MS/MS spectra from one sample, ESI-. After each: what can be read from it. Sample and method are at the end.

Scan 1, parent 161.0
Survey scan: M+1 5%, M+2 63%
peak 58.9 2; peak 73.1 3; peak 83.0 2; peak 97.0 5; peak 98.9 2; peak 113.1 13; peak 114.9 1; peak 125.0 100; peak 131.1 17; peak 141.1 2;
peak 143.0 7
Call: Ion formula C6H3Cl2O-; adduct and structure open. This scan alone may not settle the call. It comes off at 2525 s. CE 35.

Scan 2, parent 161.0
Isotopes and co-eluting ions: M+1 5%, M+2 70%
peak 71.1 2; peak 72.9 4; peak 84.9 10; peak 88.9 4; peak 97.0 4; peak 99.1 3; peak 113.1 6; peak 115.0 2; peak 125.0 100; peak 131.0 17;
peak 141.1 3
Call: Ion formula C6H3Cl2O-; adduct and structure open. This scan alone may not settle the call. It comes off at 2531 s. CE 35.

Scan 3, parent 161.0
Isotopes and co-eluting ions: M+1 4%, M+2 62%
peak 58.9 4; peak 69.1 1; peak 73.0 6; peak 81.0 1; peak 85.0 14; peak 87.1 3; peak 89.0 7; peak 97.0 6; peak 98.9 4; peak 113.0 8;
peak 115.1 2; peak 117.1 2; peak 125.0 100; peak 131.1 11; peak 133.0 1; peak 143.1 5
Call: Best ion formula, uncertain: C6H3Cl2O-. May be an in-source fragment. It comes off at 2539 s. CE 35.

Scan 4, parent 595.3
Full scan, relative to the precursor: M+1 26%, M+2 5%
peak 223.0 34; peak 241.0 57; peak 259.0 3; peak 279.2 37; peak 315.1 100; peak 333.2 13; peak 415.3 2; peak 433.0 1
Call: Best ion formula, uncertain: C27H48O12P-. It comes off at 2534 s. CE 35.

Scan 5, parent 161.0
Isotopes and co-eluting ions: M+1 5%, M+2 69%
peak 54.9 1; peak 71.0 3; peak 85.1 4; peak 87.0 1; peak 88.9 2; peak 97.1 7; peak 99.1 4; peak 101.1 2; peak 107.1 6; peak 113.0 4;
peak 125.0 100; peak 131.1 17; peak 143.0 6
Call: Best ion formula, uncertain: C6H3Cl2O-. This scan alone may not settle the call. It comes off at 2547 s. CE 35.

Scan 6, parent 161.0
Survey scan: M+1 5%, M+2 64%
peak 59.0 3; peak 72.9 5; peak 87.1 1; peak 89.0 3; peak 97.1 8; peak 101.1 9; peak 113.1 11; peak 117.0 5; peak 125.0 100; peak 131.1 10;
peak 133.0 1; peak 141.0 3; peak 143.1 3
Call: Best ion formula, uncertain: C6H3Cl2O-. This scan alone may not settle the call. It comes off at 2550 s. CE 35.

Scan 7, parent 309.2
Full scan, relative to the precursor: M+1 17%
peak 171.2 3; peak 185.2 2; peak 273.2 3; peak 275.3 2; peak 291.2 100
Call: Best ion formula, uncertain: C18H29O4-. This scan alone may not settle the call. (p = 0.84). It comes off at 2529 s. CE 35.

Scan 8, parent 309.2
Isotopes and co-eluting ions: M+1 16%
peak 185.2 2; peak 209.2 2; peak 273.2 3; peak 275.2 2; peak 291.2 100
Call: Best ion formula, uncertain: C18H29O4-. This scan alone may not settle the call. It comes off at 2536 s. CE 35.

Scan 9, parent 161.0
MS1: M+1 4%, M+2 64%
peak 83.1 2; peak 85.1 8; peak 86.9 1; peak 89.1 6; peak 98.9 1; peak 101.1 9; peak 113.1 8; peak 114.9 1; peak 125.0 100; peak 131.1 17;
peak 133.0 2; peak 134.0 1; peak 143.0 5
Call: Best ion formula, uncertain: C6H3Cl2O-. May be an in-source fragment. It comes off at 2541 s. CE 35.

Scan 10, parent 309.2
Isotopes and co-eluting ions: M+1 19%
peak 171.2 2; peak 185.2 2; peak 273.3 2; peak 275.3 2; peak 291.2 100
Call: Best ion formula, uncertain: C18H29O4-. This scan alone may not settle the call. It comes off at 2533 s. CE 35.

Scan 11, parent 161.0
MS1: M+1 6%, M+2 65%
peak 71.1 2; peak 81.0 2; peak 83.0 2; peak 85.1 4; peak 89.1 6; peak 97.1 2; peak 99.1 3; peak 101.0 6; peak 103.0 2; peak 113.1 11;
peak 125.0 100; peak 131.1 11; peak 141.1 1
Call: Best ion formula, uncertain: C6H3Cl2O-. This scan alone may not settle the call. It comes off at 2552 s. CE 35.

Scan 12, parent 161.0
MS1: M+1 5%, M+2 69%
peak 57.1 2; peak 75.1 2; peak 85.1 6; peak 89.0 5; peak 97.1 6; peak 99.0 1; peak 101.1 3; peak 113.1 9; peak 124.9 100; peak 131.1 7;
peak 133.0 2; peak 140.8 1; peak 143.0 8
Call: Best ion formula, uncertain: C6H3Cl2O-. May be an in-source fragment. It comes off at 2538 s. CE 35.

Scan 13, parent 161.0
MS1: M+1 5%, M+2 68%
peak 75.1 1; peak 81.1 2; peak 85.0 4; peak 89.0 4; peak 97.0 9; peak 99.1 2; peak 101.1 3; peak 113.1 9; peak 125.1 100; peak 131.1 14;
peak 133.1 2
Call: Best ion formula, uncertain: C6H3Cl2O-. May be an in-source fragment. It comes off at 2536 s. CE 35.

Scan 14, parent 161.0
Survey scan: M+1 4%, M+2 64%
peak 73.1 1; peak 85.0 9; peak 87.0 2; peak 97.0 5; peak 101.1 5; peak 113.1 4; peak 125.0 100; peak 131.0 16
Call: Ion formula C6H3Cl2O-; adduct and structure open. This scan alone may not settle the call. It comes off at 2529 s. CE 35.

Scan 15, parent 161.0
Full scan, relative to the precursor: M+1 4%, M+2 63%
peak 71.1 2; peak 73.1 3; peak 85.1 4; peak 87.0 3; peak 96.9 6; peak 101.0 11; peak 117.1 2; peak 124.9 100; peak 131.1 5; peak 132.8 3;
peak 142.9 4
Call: Best ion formula, uncertain: C6H3Cl2O-. May be an in-source fragment. It comes off at 2548 s. CE 35.

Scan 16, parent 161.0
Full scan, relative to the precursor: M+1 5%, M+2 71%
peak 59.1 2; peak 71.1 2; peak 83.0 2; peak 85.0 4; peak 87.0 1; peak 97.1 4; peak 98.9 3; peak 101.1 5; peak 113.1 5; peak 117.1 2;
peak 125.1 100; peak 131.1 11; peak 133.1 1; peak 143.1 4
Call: Best ion formula, uncertain: C6H3Cl2O-. May be an in-source fragment. It comes off at 2543 s. CE 35.

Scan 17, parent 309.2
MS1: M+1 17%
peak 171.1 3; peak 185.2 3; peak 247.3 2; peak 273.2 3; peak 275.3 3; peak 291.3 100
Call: Best ion formula, uncertain: C18H29O4-. This scan alone may not settle the call. It comes off at 2530 s. CE 35.

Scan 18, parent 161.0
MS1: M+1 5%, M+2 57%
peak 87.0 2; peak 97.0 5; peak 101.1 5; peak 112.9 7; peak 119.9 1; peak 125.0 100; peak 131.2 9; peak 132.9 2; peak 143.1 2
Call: Best ion formula, uncertain: C6H3Cl2O-. May be an in-source fragment. It comes off at 2545 s. CE 35.

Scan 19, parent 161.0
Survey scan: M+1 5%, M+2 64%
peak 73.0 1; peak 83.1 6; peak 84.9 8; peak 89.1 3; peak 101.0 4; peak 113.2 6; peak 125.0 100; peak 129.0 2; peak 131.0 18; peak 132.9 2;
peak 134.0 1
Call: Ion formula C6H3Cl2O-; adduct and structure open. This scan alone may not settle the call. It comes off at 2527 s. CE 35.

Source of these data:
Listed for the study as a whole: Jatropha curcas, blank sample
Acquired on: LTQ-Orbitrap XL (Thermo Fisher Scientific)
This injection: organism: Jatropha curcas; tissue: fruit; isolate: KDRI2022_SE15_JC0002; dev stage: stage 2
Study: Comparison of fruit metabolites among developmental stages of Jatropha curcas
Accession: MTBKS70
